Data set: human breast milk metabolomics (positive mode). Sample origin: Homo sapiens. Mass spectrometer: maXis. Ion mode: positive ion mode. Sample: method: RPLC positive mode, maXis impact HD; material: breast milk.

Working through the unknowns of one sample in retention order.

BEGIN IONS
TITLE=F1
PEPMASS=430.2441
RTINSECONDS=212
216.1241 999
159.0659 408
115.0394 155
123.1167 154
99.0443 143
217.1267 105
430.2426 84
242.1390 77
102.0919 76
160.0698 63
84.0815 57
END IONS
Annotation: [M+H]+ of C21H35NO8, probably COC(=O)CCC(=O)OCCN1C(C)(C)CC(OC(=O)CCC(=O)OC)CC1(C)C. Likely class: Carboxylic acids and derivatives.
Peak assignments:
  84.0815 C5H10N+ tetrahydropyridinium (piperidine type)
  99.0443 C5H7O2+
  102.0919 C5H12NO+
  115.0394 C5H7O3+ (*C(=O)CCC(=O)OC)
  123.1167 C9H15+
  159.0659 C7H11O4+ (*CCOC(=O)CCC(=O)OC)
  216.1241 C10H18NO4+
  242.1390 C12H20NO4+
  430.2426 precursor
Structure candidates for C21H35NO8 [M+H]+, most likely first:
  COC(=O)CCC(=O)OCCN1C(C)(C)CC(OC(=O)CCC(=O)OC)CC1(C)C, p=0.78
  other, p=0.22

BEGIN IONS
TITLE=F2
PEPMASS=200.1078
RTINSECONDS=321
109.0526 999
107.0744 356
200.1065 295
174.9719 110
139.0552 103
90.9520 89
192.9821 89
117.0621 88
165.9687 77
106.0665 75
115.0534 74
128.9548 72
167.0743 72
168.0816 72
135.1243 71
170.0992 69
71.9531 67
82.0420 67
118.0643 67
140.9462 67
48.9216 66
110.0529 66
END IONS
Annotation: Likely formula C13H13NO ([M+H]+, ion C13H14NO+).
Peak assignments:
  106.0665 C7H8N+ loss of C6H6O
  115.0534 C9H7+ loss of C4H7NO
  118.0643 C8H8N+ loss of C5H6O
  139.0552 C11H7+ loss of C2H7NO
  168.0816 C12H10N+ loss of CH4O
  200.1065 precursor
Structure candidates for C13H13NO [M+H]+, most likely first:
  p-(p-Toluidino)phenol, Cc1ccc(Nc2ccc(O)cc2)cc1, p=0.22
  3-(4-methylanilino)phenol, Cc1ccc(Nc2cccc(O)c2)cc1, p=0.08
  other, p=0.70

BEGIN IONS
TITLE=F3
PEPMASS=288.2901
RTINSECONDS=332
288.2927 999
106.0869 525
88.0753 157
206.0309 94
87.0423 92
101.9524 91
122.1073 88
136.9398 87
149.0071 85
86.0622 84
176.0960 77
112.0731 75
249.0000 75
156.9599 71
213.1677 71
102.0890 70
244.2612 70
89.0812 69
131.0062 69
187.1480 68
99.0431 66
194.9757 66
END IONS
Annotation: Ion formula probably C17H38NO2+.

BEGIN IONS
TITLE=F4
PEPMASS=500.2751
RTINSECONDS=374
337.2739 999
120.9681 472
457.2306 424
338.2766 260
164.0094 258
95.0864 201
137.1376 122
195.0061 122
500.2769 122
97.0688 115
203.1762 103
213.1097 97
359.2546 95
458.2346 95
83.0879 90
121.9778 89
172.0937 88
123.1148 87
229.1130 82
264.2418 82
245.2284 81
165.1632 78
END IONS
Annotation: Probably LPE 18:2, C23H44NO7P, as [M+Na]+.
Peak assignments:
  95.0864 C7H11+
  120.9681 C2H2O4P+
  172.0937 C6H15NNaO3+
  213.1097 C9H18NaO4+
  245.2284 C18H29+
  359.2546 C21H36NaO3+
  457.2306 C21H39NaO7P+ loss of C2H5N
  500.2769 precursor

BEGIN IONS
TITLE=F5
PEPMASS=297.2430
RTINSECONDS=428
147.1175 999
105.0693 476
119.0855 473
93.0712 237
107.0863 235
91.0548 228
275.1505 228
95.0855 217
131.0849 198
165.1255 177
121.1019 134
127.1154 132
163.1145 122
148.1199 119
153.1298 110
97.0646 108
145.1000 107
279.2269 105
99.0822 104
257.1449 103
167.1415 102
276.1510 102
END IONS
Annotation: Likely formula C18H32O3 ([M+H]+, ion C18H33O3+).
Peak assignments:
  91.0548 C7H7+
  93.0712 C7H9+
  95.0855 C7H11+
  97.0646 C6H9O+
  99.0822 C6H11O+
  105.0693 C8H9+
  107.0863 C8H11+
  119.0855 C9H11+
  121.1019 C9H13+
  131.0849 C10H11+
  145.1000 C11H13+
  147.1175 C11H15+

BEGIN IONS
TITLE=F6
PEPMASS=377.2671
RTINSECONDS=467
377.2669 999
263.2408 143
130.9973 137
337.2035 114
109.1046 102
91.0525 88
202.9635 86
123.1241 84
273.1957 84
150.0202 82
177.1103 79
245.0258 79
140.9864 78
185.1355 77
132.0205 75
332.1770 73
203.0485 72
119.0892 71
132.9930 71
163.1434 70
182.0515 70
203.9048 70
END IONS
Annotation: Ion formula C21H38NaO4+; adduct and structure open. Another ion of the same compound would help confirm this.

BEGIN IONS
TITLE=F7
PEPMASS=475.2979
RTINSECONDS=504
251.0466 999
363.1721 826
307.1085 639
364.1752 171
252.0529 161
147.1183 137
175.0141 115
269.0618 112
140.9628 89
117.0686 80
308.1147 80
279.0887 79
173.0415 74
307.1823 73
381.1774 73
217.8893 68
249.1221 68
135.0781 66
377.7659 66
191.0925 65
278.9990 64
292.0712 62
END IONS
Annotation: Tentatively bis(2,4-ditert-butylphenyl) hydrogen phosphate, CC(C)(C)c1ccc(OP(=O)(O)Oc2ccc(C(C)(C)C)cc2C(C)(C)C)c(C(C)(C)C)c1 (C28H43O4P, [M+H]+). Likely class: Organic phosphoric acids and derivatives. This scan alone may not settle the call.
Peak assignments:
  117.0686 C9H9+
  147.1183 C11H15+
  175.0141 C6H8O4P+
  251.0466 C12H12O4P+
  307.1085 C16H20O4P+
  363.1721 C20H28O4P+
Structure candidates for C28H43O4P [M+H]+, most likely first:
  bis(2,4-ditert-butylphenyl) hydrogen phosphate, CC(C)(C)c1ccc(OP(=O)(O)Oc2ccc(C(C)(C)C)cc2C(C)(C)C)c(C(C)(C)C)c1, p=0.53
  other, p=0.47

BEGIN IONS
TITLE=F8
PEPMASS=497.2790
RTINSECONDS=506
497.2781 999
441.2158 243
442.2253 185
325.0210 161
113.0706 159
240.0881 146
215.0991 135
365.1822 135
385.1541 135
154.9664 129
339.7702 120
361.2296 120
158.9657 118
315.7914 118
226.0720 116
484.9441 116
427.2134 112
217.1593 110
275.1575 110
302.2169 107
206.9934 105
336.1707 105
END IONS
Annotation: Ion formula probably C30H38N2NaO3+. Another ion of the same compound would help confirm this.

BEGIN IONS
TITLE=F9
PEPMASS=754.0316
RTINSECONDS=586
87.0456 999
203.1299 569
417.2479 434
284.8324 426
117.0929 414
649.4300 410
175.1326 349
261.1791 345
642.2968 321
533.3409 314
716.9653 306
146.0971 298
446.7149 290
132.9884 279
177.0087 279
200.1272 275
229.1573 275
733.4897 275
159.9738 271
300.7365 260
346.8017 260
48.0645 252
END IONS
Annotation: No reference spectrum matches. No confident formula. Low-mass fragments fit 146.0971 C10H12N+, 117.0929 C6H13O2+, 87.0456 C4H7O2+.

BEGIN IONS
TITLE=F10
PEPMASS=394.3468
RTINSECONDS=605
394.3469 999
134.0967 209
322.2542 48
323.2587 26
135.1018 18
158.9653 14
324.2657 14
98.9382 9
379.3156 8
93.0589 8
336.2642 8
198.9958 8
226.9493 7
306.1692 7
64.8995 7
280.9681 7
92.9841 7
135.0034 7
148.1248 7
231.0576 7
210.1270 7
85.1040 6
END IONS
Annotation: Likely formula C28H43N ([M+H]+, ion C28H44N+). This scan alone may not settle the call.
Peak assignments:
  134.0967 C9H12N+
  322.2542 C23H32N+ loss of C5H12
  394.3469 precursor
Structure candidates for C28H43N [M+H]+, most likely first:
  DODPA, CC(C)(C)CC(C)(C)c1ccc(Nc2ccc(C(C)(C)CC(C)(C)C)cc2)cc1, p=0.30
  CCC(C)CC(C)(C)c1ccc(Nc2ccc(C(C)(C)CC(C)(C)C)cc2)cc1, p=0.07
  other, p=0.63

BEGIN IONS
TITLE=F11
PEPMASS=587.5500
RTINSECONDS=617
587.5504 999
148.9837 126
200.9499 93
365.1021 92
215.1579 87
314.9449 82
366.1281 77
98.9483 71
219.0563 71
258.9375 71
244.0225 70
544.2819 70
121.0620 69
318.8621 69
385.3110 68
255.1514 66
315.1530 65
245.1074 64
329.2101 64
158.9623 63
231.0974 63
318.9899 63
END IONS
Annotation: Ion formula C36H72N2NaO2+; adduct and structure open. Another ion of the same compound would help confirm this.

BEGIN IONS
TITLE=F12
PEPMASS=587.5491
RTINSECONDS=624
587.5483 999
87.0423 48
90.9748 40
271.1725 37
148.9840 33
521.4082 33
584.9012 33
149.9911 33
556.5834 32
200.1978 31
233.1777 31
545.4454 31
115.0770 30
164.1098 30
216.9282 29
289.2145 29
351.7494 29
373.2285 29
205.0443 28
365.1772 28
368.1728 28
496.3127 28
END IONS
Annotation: Ion formula C36H72N2NaO2+; adduct and structure open. Another ion of the same compound would help confirm this.

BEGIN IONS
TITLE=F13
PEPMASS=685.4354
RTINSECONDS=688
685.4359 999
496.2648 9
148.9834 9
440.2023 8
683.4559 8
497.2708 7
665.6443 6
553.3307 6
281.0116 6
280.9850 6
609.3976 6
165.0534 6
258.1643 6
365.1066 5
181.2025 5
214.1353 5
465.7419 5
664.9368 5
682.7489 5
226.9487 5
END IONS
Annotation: Ion formula probably C42H63NaO4P+. Another ion of the same compound would help confirm this.

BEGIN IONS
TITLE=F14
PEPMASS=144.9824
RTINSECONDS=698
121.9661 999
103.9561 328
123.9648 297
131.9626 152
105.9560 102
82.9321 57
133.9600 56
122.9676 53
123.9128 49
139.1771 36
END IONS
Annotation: Reads as inorganic or metal-containing ion.

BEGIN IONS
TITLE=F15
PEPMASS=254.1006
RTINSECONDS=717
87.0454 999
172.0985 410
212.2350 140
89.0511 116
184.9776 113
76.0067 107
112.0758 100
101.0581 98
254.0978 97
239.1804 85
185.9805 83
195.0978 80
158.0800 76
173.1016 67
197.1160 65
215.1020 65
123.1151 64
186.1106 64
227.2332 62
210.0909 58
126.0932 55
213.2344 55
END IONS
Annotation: Likely formula C10H17NO5 ([M+Na]+, ion C10H17NNaO5+). Likely class: Carboxylic acids and derivatives. This scan alone may not settle the call.
Peak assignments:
  87.0454 C4H7O2+
  112.0758 C6H10NO+
  126.0932 C7H12NO+
  172.0985 C8H14NO3+ loss of C2H3NaO2
  195.0978 C9H16NaO3+ loss of CHNO2
  254.0978 precursor
Structure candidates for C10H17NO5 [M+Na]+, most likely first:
  2-[acetyl(2-acetyloxyethyl)amino]ethyl acetate, CC(=O)OCCN(CCOC(C)=O)C(C)=O, p=0.37
  other, p=0.63

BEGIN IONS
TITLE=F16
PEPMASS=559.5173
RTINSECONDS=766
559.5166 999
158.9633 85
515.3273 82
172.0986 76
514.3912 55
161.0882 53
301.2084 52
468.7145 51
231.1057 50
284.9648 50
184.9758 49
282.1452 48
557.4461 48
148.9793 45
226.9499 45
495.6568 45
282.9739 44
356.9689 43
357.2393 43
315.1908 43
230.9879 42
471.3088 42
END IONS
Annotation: Ion formula probably C34H68N2NaO2+. Another ion of the same compound would help confirm this.

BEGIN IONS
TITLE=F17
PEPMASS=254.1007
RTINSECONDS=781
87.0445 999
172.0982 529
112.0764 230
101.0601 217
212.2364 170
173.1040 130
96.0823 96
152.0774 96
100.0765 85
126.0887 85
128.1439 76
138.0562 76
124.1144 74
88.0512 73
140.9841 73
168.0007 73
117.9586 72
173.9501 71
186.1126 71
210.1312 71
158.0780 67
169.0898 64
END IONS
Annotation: Tentatively 2-[acetyl(2-acetyloxyethyl)amino]ethyl acetate, CC(=O)OCCN(CCOC(C)=O)C(C)=O (C10H17NO5, [M+Na]+). This scan alone may not settle the call.
Peak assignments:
  87.0445 C4H7O2+
  96.0823 C6H10N+
  100.0765 C5H10NO+
  101.0601 C5H9O2+
  112.0764 C6H10NO+
  126.0887 C5H13NNaO+
  138.0562 C7H8NO2+
  158.0780 C5H13NNaO3+ loss of C5H4O2
  172.0982 C8H14NO3+ loss of C2H3NaO2
  186.1126 C9H16NO3+ loss of CHNaO2
Structure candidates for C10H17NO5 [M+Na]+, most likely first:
  2-[acetyl(2-acetyloxyethyl)amino]ethyl acetate, CC(=O)OCCN(CCOC(C)=O)C(C)=O, p=0.59
  other, p=0.41

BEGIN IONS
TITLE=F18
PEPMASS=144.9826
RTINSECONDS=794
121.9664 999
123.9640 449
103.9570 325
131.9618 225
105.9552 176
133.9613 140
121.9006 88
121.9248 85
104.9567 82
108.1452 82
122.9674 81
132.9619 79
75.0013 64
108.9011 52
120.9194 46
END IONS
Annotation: Reads as inorganic or metal-containing ion.

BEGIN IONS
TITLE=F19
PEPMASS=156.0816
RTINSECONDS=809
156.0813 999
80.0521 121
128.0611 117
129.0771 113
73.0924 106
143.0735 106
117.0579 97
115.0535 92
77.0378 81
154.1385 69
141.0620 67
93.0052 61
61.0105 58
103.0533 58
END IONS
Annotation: Ion formula probably C11H10N+. This scan alone may not settle the call.

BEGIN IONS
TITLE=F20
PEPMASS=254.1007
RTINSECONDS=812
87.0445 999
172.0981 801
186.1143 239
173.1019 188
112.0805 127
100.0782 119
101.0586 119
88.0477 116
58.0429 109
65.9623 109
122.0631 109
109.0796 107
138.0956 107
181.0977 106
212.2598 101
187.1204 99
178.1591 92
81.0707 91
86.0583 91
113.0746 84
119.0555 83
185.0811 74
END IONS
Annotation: Likely formula C10H17NO5 ([M+Na]+, ion C10H17NNaO5+). Likely class: Carboxylic acids and derivatives. This scan alone may not settle the call.
Peak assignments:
  81.0707 C6H9+
  87.0445 C4H7O2+
  101.0586 C5H9O2+
  172.0981 C8H14NO3+ loss of C2H3NaO2
  185.0811 C9H13O4+ loss of CH4NNaO
  186.1143 C9H16NO3+ loss of CHNaO2
Structure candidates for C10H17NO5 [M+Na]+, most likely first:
  2-[acetyl(2-acetyloxyethyl)amino]ethyl acetate, CC(=O)OCCN(CCOC(C)=O)C(C)=O, p=0.37
  other, p=0.63

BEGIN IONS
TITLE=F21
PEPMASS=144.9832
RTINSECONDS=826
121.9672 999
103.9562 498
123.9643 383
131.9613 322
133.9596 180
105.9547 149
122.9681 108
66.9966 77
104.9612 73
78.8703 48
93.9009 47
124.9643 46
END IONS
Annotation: Reads as inorganic or metal-containing ion.
